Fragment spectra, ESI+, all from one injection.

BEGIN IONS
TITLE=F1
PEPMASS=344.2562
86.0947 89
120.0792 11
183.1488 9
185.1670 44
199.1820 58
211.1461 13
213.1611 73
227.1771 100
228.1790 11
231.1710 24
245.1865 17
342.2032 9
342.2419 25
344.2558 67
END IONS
Ion formula C17H34N3O4+; adduct and structure open. This scan alone may not settle the call. Retention 2.9 min.

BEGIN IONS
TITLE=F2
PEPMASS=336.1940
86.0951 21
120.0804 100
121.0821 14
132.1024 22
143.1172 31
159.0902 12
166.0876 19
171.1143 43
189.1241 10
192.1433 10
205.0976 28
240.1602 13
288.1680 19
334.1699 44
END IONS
[M+H]+ of C17H25N3O4; a weak lead is Gly-Leu-Phe, CC(C)CC(NC(=O)CN)C(=O)NC(Cc1ccccc1)C(=O)O or something close to it. This scan alone may not settle the call. (p = 0.51). Retention 2.9 min.
Peak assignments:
m/z 120.0804 C8H10N+
m/z 132.1024 C6H14NO2+
m/z 143.1172 C7H15N2O+ (C10H11NO3 lost)
m/z 189.1241 C8H17N2O3+ (C9H9NO lost)
m/z 205.0976 C11H13N2O2+ (C6H13NO2 lost)
m/z 240.1602 C13H22NO3+ (C4H4N2O lost)

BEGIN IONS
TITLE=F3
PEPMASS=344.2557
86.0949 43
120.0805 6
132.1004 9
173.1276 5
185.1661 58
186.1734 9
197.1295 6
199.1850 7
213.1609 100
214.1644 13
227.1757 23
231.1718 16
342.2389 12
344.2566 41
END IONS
[M+H]+ of C17H33N3O4; a weak lead is Ile-Val-Leu, CCC(C)C(N)C(=O)NC(C(=O)NC(CC(C)C)C(=O)O)C(C)C or something close to it. Class: Polypeptides. (p = 0.51). Retention 2.9 min.
Peak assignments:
m/z 120.0805 C8H10N+
m/z 173.1276 C8H17N2O2+ (C9H17NO2 lost)
m/z 197.1295 C10H17N2O2+ (C7H17NO2 lost)
m/z 213.1609 C11H21N2O2+ (C6H13NO2 lost)
m/z 227.1757 C12H23N2O2+ (C5H11NO2 lost)
m/z 231.1718 C14H21N3+•
m/z 344.2566 C17H34N3O4+ precursor

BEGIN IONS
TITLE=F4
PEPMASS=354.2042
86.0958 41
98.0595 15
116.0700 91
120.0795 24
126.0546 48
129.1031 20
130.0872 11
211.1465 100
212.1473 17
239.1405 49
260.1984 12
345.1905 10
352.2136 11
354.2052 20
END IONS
Ion C17H28N3O5+, likely [M+H]+ of C17H27N3O5; structure open. (p = 0.90). Retention 2.9 min.
Structure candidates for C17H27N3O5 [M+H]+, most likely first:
CCC(C)C(NC(=O)C1CCCN1C=O)C(=O)N1CCCC1C(=O)O (in silico): 12%
CC(C)CC(NC(=O)C1CCCN1C=O)C(=O)N1CCCC1C(=O)O (in silico): 6%
none of these: 82%
Peak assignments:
m/z 86.0958 C5H12N+
m/z 98.0595 C5H8NO+
m/z 116.0700 C5H10NO2+
m/z 126.0546 C6H8NO2+
m/z 129.1031 C6H13N2O+
m/z 130.0872 C6H12NO2+
m/z 239.1405 C15H17N3+•
m/z 354.2052 C17H28N3O5+ precursor

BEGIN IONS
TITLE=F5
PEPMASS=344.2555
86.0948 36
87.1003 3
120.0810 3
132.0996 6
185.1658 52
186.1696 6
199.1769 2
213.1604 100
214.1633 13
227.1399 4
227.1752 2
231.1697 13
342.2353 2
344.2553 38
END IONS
[M+H]+ of C17H33N3O4; a weak lead is Ile-Val-Leu, CCC(C)C(N)C(=O)NC(C(=O)NC(CC(C)C)C(=O)O)C(C)C or something close to it. Class: Polypeptides. (p = 0.51). Retention 2.9 min.
Peak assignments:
m/z 185.1658 C10H21N2O+ (C7H13NO3 lost)
m/z 213.1604 C11H21N2O2+ (C6H13NO2 lost)
m/z 227.1399 C11H19N2O3+ (C6H15NO lost)
m/z 231.1697 C11H23N2O3+ (C6H11NO lost)
m/z 344.2553 C17H34N3O4+ precursor

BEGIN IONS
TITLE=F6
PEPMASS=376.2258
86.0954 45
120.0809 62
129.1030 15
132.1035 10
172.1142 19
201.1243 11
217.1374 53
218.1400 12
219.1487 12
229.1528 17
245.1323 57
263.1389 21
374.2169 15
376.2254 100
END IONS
Ion formula C20H30N3O4+; adduct and structure open. This scan alone may not settle the call. Retention 3.0 min.

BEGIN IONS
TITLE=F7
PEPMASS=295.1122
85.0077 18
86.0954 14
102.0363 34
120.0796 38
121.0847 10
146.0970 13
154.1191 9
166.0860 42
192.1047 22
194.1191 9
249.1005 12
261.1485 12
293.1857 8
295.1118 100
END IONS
Ion formula probably C14H19N2O3S+. Retention 3.0 min.

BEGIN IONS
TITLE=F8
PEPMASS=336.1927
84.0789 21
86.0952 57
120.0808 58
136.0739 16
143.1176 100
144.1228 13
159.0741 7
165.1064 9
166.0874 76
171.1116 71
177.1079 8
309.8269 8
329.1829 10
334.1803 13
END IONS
Ion formula C17H26N3O4+; adduct and structure open. This scan alone may not settle the call. Retention 3.0 min.

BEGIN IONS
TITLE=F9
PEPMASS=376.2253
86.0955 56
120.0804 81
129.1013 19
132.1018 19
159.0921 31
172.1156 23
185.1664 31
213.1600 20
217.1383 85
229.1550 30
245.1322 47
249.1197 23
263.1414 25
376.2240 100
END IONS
Ion C20H30N3O4+, likely [M+H]+ of C20H29N3O4; structure open. (p = 0.77). Retention 3.0 min.
Structure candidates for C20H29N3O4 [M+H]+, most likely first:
Phe-Pro-Ile, CCC(C)C(NC(=O)C1CCCN1C(=O)C(N)Cc1ccccc1)C(=O)O: 15%
Leu-Phe-Pro, CC(C)CC(N)C(=O)NC(Cc1ccccc1)C(=O)N1CCCC1C(=O)O: 6%
Pro-Phe-Ile, CCC(C)C(NC(=O)C(Cc1ccccc1)NC(=O)C1CCCN1)C(=O)O: 6%
none of these: 73%
Peak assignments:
m/z 86.0955 C5H12N+
m/z 120.0804 C8H10N+
m/z 129.1013 C6H13N2O+
m/z 132.1018 C6H14NO2+
m/z 159.0921 C10H11N2+
m/z 213.1600 C11H21N2O2+ (C9H9NO2 lost)
m/z 229.1550 C11H21N2O3+ (C9H9NO lost)
m/z 245.1322 C19H17+ (CH13N3O4 lost)
m/z 376.2240 C20H30N3O4+ precursor

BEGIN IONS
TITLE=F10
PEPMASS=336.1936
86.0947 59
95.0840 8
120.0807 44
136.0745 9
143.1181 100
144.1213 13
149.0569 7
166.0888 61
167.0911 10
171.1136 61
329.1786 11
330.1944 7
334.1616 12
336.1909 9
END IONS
Ion C17H26N3O4+, likely [M+H]+ of C17H25N3O4; structure open. This scan alone may not settle the call. (p = 0.76). Retention 3.0 min.
Structure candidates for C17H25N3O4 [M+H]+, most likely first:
Gly-Leu-Phe, CC(C)CC(NC(=O)CN)C(=O)NC(Cc1ccccc1)C(=O)O: 18%
Leu-Gly-Phe, CC(C)CC(N)C(=O)NCC(=O)NC(Cc1ccccc1)C(=O)O: 11%
Ile-Gly-Phe, CCC(C)C(N)C(=O)NCC(=O)NC(Cc1ccccc1)C(=O)O: 3%
Gly-Ile-Phe, CCC(C)C(NC(=O)CN)C(=O)NC(Cc1ccccc1)C(=O)O: 3%
none of these: 65%
Peak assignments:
m/z 120.0807 C8H10N+
m/z 143.1181 C7H15N2O+ (C10H11NO3 lost)
m/z 171.1136 C8H15N2O2+ (C9H11NO2 lost)
m/z 336.1909 C17H26N3O4+ precursor

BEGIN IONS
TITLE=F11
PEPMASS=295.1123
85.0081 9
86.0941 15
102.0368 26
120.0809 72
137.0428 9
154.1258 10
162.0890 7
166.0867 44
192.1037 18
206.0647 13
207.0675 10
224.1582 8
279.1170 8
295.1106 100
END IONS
Ion formula probably C14H19N2O3S+. (p = 0.55). Retention 3.0 min.
Peak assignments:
m/z 102.0368 C4H8NS+ (C10H11NO3 lost)
m/z 120.0809 C8H10N+ (C6H9NO3S lost)
m/z 137.0428 C8H9S+ (C6H10N2O3 lost)
m/z 166.0867 C9H12NO2+ (C5H7NOS lost)
m/z 295.1106 C14H19N2O3S+ precursor

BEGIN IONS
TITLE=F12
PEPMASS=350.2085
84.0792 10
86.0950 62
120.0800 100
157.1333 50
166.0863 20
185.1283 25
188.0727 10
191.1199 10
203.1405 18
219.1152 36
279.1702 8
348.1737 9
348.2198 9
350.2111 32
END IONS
[M+H]+ of C18H27N3O4; a weak lead is Ala-Leu-Phe, CC(C)CC(NC(=O)C(C)N)C(=O)NC(Cc1ccccc1)C(=O)O or something close to it. Class: Polypeptides. (p = 0.52). Retention 3.0 min.
Structure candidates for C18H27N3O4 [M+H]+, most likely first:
Ala-Leu-Phe, CC(C)CC(NC(=O)C(C)N)C(=O)NC(Cc1ccccc1)C(=O)O: 40%
Ala-Ile-Phe, CCC(C)C(NC(=O)C(C)N)C(=O)NC(Cc1ccccc1)C(=O)O: 4%
Ala-Phe-Leu, CC(C)CC(NC(=O)C(Cc1ccccc1)NC(=O)C(C)N)C(=O)O: 3%
none of these: 53%
Peak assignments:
m/z 120.0800 C8H10N+
m/z 157.1333 C8H17N2O+ (C10H11NO3 lost)
m/z 166.0863 C9H12NO2+ (C9H16N2O2 lost)
m/z 185.1283 C9H17N2O2+ (C9H11NO2 lost)
m/z 203.1405 C12H17N3+•
m/z 279.1702 C15H23N2O3+ (C3H5NO lost)
m/z 350.2111 C18H28N3O4+ precursor

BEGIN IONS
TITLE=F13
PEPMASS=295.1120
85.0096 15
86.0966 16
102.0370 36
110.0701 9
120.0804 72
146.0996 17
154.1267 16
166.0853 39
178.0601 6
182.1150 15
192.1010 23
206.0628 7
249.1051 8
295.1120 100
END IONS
Ion C14H19N2O3S+, likely [M+H]+ of C14H18N2O3S; structure open. Class: Carboxylic acids and derivatives. (p = 0.84). Retention 3.0 min.
Structure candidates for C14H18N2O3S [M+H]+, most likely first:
CC1NC(C(=O)NC(Cc2ccccc2)C(=O)O)CS1: 47%
none of these: 53%
Peak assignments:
m/z 85.0096 C4H5S+
m/z 86.0966 C5H12N+
m/z 102.0370 C4H8NS+ (C10H11NO3 lost)
m/z 120.0804 C8H10N+ (C6H9NO3S lost)
m/z 166.0853 C9H12NO2+ (C5H7NOS lost)
m/z 192.1010 C11H14NO2+ (C3H5NOS lost)
m/z 206.0628 C11H12NOS+ (C3H7NO2 lost)
m/z 249.1051 C13H17N2OS+ (CH2O2 lost)
m/z 295.1120 C14H19N2O3S+ precursor

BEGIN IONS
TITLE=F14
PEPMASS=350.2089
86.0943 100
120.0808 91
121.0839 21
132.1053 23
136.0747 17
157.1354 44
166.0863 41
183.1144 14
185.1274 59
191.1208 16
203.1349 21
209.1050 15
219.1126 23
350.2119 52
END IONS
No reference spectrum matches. Formula: undetermined. Small ions: 120.0808 C8H10N+. Often a marker: 120.0808 (phenylalanine immonium); isomers are possible. Retention 3.0 min.

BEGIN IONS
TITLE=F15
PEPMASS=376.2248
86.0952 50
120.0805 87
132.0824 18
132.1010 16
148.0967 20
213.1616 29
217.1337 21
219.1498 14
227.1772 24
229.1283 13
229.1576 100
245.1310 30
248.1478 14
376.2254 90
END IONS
Ion formula probably C20H30N3O4+. (p = 0.58). Retention 3.0 min.
Structure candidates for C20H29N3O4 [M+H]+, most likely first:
Phe-Pro-Ile, CCC(C)C(NC(=O)C1CCCN1C(=O)C(N)Cc1ccccc1)C(=O)O: 35%
Ile-Phe-Pro, CCC(C)C(N)C(=O)NC(Cc1ccccc1)C(=O)N1CCCC1C(=O)O: 4%
none of these: 61%
Peak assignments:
m/z 120.0805 C8H10N+
m/z 132.1010 C6H14NO2+
m/z 148.0967 C6H14NO3+
m/z 217.1337 C13H17N2O+ (C7H13NO3 lost)
m/z 219.1498 C13H19N2O+ (C7H11NO3 lost)
m/z 245.1310 C19H17+ (CH13N3O4 lost)
m/z 376.2254 C20H30N3O4+ precursor

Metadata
Organism or sample type: Mus musculus
MS platform: maXis
Preparation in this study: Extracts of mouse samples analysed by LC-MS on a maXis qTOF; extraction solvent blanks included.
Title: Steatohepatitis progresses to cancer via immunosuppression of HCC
Tags: HCC, NAFLD, NASH
MassIVE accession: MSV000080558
